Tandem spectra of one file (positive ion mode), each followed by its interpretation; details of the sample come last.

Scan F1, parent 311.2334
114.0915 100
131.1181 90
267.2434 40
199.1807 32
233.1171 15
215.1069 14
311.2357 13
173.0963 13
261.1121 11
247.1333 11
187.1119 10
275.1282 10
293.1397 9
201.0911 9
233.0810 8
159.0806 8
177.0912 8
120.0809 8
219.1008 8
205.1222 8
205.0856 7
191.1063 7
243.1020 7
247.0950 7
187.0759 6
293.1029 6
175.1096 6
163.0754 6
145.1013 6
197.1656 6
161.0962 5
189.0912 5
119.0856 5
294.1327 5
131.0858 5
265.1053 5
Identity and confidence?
Tentative composition C17H31N2O3+. This ion alone may not settle the call. (p = 0.59). Retention 288 s.
Peak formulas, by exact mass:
- 311.2357 = precursor
- 267.2434 = C16H31N2O+ (loss of CO2)
- 199.1807 = C11H23N2O+
- 197.1656 = C11H21N2O+
- 163.0754 = C10H11O2+
- 161.0962 = C11H13O+
- 159.0806 = C11H11O+
- 145.1013 = C11H13+
- 131.1181 = C6H15N2O+
- 131.0858 = C10H11+
- 120.0809 = C8H10N+
- 119.0856 = C9H11+
- 114.0915 = C6H12NO+

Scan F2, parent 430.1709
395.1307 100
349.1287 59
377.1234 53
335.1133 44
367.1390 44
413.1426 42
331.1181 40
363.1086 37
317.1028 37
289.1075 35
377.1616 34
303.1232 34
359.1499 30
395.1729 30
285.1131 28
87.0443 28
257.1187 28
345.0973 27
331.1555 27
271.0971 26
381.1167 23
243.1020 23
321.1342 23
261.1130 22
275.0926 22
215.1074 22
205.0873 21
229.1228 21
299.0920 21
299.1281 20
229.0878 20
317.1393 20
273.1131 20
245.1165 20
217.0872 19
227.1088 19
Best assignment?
C19H28NO10+; most likely C19H24O10 as [M+NH4]+. No structure assigned. (p = 0.97). Retention 275 s.
Peak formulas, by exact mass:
- 377.1234 = C19H21O8+ (loss of 2 H2O + NH3)
- 367.1390 = C18H23O8+ (loss of CH5NO2)
- 363.1086 = C18H19O8+ (loss of CH9NO2)
- 349.1287 = C18H21O7+ (loss of CH7NO3)
- 345.0973 = C18H17O7+ (loss of CH11NO3)
- 335.1133 = C17H19O7+ (loss of C2H9NO3)
- 331.1181 = C18H19O6+ (loss of CH9NO4)
- 321.1342 = C17H21O6+
- 317.1393 = C18H21O5+
- 317.1028 = C17H17O6+
- 303.1232 = C17H19O5+
- 299.1281 = C18H19O4+
- 299.0920 = C17H15O5+
- 289.1075 = C16H17O5+
- 285.1131 = C17H17O4+
- 273.1131 = C16H17O4+
- 271.0971 = C16H15O4+
- 261.1130 = C15H17O4+
- 229.1228 = C15H17O2+
- 217.0872 = C13H13O3+
- 215.1074 = C14H15O2+
- 87.0443 = C4H7O2+

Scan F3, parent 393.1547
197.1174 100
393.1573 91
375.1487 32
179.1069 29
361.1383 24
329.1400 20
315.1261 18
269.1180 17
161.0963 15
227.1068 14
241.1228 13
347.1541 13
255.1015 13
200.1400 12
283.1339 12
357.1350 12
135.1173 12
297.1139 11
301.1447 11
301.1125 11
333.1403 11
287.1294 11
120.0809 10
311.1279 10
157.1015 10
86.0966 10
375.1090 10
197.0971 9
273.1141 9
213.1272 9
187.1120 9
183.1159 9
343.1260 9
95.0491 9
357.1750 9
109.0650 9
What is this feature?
By mass alone: 157.1015 C12H13+, 135.1173 C10H15+, 120.0809 C8H10N+, 109.0650 C7H9O+, 95.0491 C6H7O+, 86.0966 C5H12N+. Retention 276 s.

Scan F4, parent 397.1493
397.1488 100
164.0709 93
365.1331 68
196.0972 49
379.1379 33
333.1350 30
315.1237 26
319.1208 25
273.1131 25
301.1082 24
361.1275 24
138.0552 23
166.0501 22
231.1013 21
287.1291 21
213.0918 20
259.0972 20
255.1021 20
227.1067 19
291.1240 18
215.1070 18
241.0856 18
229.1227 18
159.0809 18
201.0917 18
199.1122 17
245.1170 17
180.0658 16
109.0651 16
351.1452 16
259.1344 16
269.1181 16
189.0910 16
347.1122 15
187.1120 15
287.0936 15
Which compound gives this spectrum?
C19H25O9+; most likely C19H24O9 as [M+H]+. No structure assigned. (p = 0.96). Retention 288 s.
Peak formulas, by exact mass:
- 397.1488 = precursor
- 361.1275 = C19H21O7+ (loss of 2 H2O)
- 351.1452 = C18H23O7+ (loss of CH2O2)
- 347.1122 = C18H19O7+ (loss of CH6O2)
- 315.1237 = C18H19O5+ (loss of CH6O4)
- 301.1082 = C17H17O5+ (loss of C2H8O4)
- 291.1240 = C16H19O5+
- 287.1291 = C17H19O4+
- 273.1131 = C16H17O4+
- 269.1181 = C17H17O3+
- 259.0972 = C15H15O4+
- 255.1021 = C16H15O3+
- 245.1170 = C15H17O3+
- 231.1013 = C14H15O3+
- 229.1227 = C15H17O2+
- 227.1067 = C15H15O2+
- 215.1070 = C14H15O2+
- 213.0918 = C14H13O2+
- 201.0917 = C13H13O2+
- 199.1122 = C14H15O+
- 189.0910 = C12H13O2+
- 187.1120 = C13H15O+
- 159.0809 = C11H11O+
- 109.0651 = C7H9O+

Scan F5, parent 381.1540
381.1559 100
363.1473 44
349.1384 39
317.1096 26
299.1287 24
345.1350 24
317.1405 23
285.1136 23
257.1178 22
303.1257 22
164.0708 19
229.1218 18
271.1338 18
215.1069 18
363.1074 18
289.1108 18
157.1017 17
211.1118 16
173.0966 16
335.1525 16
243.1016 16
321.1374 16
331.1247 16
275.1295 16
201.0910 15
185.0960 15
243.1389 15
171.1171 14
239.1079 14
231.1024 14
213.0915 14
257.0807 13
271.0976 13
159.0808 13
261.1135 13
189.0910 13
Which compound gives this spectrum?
C19H25O8+; most likely C19H24O8 as [M+H]+. No structure assigned. (p = 0.94). Retention 278 s.
Peak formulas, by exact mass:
- 381.1559 = precursor
- 299.1287 = C18H19O4+ (loss of CH6O4)
- 271.1338 = C17H19O3+
- 271.0976 = C16H15O4+
- 257.1178 = C16H17O3+
- 243.1389 = C16H19O2+
- 243.1016 = C15H15O3+
- 239.1079 = C16H15O2+
- 231.1024 = C14H15O3+
- 229.1218 = C15H17O2+
- 215.1069 = C14H15O2+
- 213.0915 = C14H13O2+
- 211.1118 = C15H15O+
- 201.0910 = C13H13O2+
- 189.0910 = C12H13O2+
- 185.0960 = C13H13O+
- 173.0966 = C12H13O+
- 171.1171 = C13H15+
- 159.0808 = C11H11O+
- 157.1017 = C12H13+

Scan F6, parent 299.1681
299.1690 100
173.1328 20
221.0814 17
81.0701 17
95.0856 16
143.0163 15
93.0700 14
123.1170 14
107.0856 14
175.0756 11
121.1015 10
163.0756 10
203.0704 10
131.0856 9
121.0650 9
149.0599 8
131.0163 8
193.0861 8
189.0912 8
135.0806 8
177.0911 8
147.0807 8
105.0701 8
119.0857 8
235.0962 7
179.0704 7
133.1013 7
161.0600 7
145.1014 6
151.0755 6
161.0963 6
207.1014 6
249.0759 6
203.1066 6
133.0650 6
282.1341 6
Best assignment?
Tentative composition C16H27O3S+. A better scan would help confirm this. (p = 0.74). Retention 276 s.
Peak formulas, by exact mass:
- 299.1690 = precursor
- 207.1014 = C12H15O3+ (loss of C4H12S)
- 203.1066 = C13H15O2+ (loss of C3H12OS)
- 193.0861 = C11H13O3+
- 179.0704 = C10H11O3+
- 177.0911 = C11H13O2+
- 173.1328 = C13H17+
- 163.0756 = C10H11O2+
- 161.0963 = C11H13O+
- 161.0600 = C10H9O2+
- 151.0755 = C9H11O2+
- 149.0599 = C9H9O2+
- 147.0807 = C10H11O+
- 145.1014 = C11H13+
- 143.0163 = C6H7O2S+
- 135.0806 = C9H11O+
- 133.1013 = C10H13+
- 133.0650 = C9H9O+
- 131.0856 = C10H11+
- 131.0163 = C5H7O2S+
- 123.1170 = C9H15+
- 121.1015 = C9H13+
- 121.0650 = C8H9O+
- 119.0857 = C9H11+
- 107.0856 = C8H11+
- 105.0701 = C8H9+
- 95.0856 = C7H11+
- 93.0700 = C7H9+
- 81.0701 = C6H9+

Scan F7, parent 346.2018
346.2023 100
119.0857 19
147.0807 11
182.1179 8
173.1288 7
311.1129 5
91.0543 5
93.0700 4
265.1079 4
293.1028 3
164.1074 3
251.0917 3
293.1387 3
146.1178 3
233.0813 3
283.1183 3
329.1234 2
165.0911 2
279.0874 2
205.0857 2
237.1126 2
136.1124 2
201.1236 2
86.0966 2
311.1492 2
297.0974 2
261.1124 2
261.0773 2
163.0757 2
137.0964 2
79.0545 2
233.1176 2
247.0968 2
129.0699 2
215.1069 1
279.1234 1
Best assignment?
Tentative composition C20H28NO4+. (p = 0.72). Retention 279 s.
Peak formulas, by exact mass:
- 346.2023 = precursor
- 261.1124 = C15H17O4+ (loss of C5H11N)
- 247.0968 = C14H15O4+ (loss of C6H13N)
- 237.1126 = C13H17O4+
- 233.1176 = C14H17O3+
- 233.0813 = C13H13O4+
- 215.1069 = C14H15O2+
- 205.0857 = C12H13O3+
- 182.1179 = C10H16NO2+
- 165.0911 = C10H13O2+
- 164.1074 = C10H14NO+
- 163.0757 = C10H11O2+
- 147.0807 = C10H11O+
- 146.1178 = C7H16NO2+
- 137.0964 = C9H13O+
- 136.1124 = C9H14N+
- 129.0699 = C10H9+
- 119.0857 = C9H11+
- 93.0700 = C7H9+
- 91.0543 = C7H7+
- 86.0966 = C5H12N+
- 79.0545 = C6H7+

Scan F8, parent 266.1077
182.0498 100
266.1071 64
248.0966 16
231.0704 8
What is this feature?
[M+H]+ of C11H15N5OS, probably CSc1nc(NCC=C(C)CO)c2[nH]cnc2n1. Class: Imidazopyrimidines. (p = 0.80). Retention 285 s.
Chance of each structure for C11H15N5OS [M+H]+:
- CSc1nc(NCC=C(C)CO)c2[nH]cnc2n1: 0.80
- none of these: 0.20
Peak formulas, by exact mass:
- 266.1071 = precursor
- 248.0966 = C11H14N5S+ (loss of H2O)
- 231.0704 = C11H11N4S+ (loss of H2O + NH3)
- 182.0498 = C6H8N5S+ (loss of C5H8O)

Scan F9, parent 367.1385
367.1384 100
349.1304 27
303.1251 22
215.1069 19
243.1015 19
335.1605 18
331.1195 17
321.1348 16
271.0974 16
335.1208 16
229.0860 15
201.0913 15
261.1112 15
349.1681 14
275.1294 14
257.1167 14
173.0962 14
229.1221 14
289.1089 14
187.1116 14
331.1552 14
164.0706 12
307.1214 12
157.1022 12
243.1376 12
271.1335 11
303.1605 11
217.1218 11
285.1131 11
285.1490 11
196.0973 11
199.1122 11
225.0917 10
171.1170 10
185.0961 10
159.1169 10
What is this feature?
C18H23O8+; most likely C18H22O8 as [M+H]+. No structure assigned. (p = 0.94). Retention 290 s.
Peak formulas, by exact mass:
- 367.1384 = precursor
- 321.1348 = C17H21O6+ (loss of CH2O2)
- 285.1131 = C17H17O4+ (loss of CH6O4)
- 271.1335 = C17H19O3+ (loss of CH4O5)
- 271.0974 = C16H15O4+ (loss of C2H8O4)
- 257.1167 = C16H17O3+
- 243.1376 = C16H19O2+
- 243.1015 = C15H15O3+
- 229.1221 = C15H17O2+
- 229.0860 = C14H13O3+
- 225.0917 = C15H13O2+
- 217.1218 = C14H17O2+
- 215.1069 = C14H15O2+
- 201.0913 = C13H13O2+
- 199.1122 = C14H15O+
- 187.1116 = C13H15O+
- 185.0961 = C13H13O+
- 173.0962 = C12H13O+
- 171.1170 = C13H15+
- 159.1169 = C12H15+
- 157.1022 = C12H13+

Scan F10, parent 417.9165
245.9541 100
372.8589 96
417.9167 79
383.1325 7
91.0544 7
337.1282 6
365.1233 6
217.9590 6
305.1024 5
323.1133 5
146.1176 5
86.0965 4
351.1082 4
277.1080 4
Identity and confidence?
Likely inorganic or metal-containing ion. (p = 0.80). Retention 282 s.

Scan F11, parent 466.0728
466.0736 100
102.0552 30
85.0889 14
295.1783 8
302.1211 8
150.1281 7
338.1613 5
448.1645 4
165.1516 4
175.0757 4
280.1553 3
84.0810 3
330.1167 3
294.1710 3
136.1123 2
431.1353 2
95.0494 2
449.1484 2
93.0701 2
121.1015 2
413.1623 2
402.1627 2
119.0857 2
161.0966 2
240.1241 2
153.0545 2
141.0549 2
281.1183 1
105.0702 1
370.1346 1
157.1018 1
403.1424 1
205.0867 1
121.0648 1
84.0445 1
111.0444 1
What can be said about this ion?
By mass alone: 153.0545 C8H9O3+, 150.1281 C10H16N+, 141.0549 C7H9O3+, 136.1123 C9H14N+, 121.1015 C9H13+, 119.0857 C9H11+, 102.0552 C4H8NO2+, 95.0494 C6H7O+, 93.0701 C7H9+, 84.0810 C5H10N+. Retention 274 s.

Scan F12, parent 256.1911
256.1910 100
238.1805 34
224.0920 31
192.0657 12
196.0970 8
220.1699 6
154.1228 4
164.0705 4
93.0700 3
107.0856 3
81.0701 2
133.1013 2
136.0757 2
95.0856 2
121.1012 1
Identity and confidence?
C14H26NO3+; most likely C14H25NO3 as [M+H]+. No structure assigned. Retention 284 s.

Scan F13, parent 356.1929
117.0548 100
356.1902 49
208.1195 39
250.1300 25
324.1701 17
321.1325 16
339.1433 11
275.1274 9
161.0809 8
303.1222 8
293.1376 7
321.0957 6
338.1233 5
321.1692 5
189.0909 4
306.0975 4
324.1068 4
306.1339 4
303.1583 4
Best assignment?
Tentative composition C14H30NO9+. A better scan would help confirm this. Retention 289 s.

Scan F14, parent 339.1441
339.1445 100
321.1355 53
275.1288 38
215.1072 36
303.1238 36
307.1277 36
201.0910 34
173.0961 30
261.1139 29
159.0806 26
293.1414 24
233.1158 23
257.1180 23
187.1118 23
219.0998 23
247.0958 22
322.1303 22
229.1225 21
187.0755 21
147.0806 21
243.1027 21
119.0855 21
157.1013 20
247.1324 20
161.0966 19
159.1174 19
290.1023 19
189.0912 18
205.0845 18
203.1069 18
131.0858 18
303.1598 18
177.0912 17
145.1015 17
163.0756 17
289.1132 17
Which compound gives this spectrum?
Composition C17H23O7+; not identified further. (p = 0.93). Retention 277 s.
Peak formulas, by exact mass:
- 339.1445 = precursor
- 303.1238 = C17H19O5+ (loss of 2 H2O)
- 275.1288 = C16H19O4+ (loss of CH2O2 + H2O)
- 257.1180 = C16H17O3+ (loss of CH6O4)
- 247.1324 = C15H19O3+ (loss of C2H4O4)
- 247.0958 = C14H15O4+ (loss of C3H8O3)
- 243.1027 = C15H15O3+ (loss of C2H8O4)
- 229.1225 = C15H17O2+
- 215.1072 = C14H15O2+
- 203.1069 = C13H15O2+
- 201.0910 = C13H13O2+
- 189.0912 = C12H13O2+
- 187.1118 = C13H15O+
- 187.0755 = C12H11O2+
- 177.0912 = C11H13O2+
- 173.0961 = C12H13O+
- 163.0756 = C10H11O2+
- 161.0966 = C11H13O+
- 159.1174 = C12H15+
- 159.0806 = C11H11O+
- 157.1013 = C12H13+
- 147.0806 = C10H11O+
- 145.1015 = C11H13+
- 131.0858 = C10H11+
- 119.0855 = C9H11+

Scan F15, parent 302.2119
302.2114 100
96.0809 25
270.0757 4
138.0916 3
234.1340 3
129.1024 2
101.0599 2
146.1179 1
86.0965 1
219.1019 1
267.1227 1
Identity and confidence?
Tentative composition C19H28NO2+. (p = 0.55). Retention 274 s.
Peak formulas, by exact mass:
- 302.2114 = precursor
- 146.1179 = C7H16NO2+
- 138.0916 = C8H12NO+
- 101.0599 = C5H9O2+
- 96.0809 = C6H10N+
- 86.0965 = C5H12N+

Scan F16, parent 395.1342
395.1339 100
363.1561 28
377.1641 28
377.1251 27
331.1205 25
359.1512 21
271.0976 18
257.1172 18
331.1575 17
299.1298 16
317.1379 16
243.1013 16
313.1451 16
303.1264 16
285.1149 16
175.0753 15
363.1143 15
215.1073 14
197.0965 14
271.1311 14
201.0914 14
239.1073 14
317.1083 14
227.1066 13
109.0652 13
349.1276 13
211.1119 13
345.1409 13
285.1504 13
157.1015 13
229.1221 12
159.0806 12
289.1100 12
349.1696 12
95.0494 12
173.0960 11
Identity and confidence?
C19H23O9+; most likely C19H22O9 as [M+H]+. No structure assigned. (p = 0.86). Retention 282 s.
Peak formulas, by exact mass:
- 395.1339 = precursor
- 349.1276 = C18H21O7+ (loss of CH2O2)
- 317.1379 = C18H21O5+ (loss of CH2O4)
- 271.0976 = C16H15O4+
- 257.1172 = C16H17O3+
- 243.1013 = C15H15O3+
- 239.1073 = C16H15O2+
- 229.1221 = C15H17O2+
- 227.1066 = C15H15O2+
- 215.1073 = C14H15O2+
- 211.1119 = C15H15O+
- 201.0914 = C13H13O2+
- 197.0965 = C14H13O+
- 175.0753 = C11H11O2+
- 173.0960 = C12H13O+
- 159.0806 = C11H11O+
- 157.1015 = C12H13+
- 109.0652 = C7H9O+
- 95.0494 = C6H7O+

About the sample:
Source given for the study: environmental samples
Acquired on: Q Exactive
Study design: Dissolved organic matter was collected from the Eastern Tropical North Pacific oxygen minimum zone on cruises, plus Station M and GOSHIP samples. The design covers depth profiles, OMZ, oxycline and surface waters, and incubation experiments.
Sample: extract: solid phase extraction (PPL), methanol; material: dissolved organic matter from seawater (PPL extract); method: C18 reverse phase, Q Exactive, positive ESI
Data set: Lab ETNP 2017 and 2018
